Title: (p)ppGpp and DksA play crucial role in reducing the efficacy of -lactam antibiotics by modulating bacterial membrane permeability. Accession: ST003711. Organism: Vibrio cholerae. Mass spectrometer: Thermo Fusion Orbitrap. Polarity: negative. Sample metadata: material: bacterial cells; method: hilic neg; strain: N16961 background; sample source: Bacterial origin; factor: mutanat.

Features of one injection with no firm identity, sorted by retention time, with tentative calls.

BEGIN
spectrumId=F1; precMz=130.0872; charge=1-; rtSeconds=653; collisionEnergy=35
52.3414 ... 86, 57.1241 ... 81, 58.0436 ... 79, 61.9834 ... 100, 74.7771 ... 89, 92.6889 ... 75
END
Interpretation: Tentative composition C6H12NO2-. A better scan would help confirm this. Much of the strong signal is not assigned to this ion.

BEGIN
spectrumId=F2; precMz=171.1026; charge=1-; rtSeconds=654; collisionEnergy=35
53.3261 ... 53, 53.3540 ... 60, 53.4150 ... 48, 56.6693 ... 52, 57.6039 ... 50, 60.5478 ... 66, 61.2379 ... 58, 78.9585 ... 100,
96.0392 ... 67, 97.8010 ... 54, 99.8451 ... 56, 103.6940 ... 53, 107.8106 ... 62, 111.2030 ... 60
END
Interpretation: Ion formula C9H15O3-; adduct and structure open. A better scan would help confirm this. Much of the strong signal is not assigned to this ion. The spectrum may be mixed.

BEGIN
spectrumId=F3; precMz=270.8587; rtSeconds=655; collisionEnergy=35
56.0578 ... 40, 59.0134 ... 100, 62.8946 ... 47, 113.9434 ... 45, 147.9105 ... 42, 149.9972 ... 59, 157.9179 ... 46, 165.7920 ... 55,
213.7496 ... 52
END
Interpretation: Reads as inorganic or metal-containing ion. (p = 0.65)
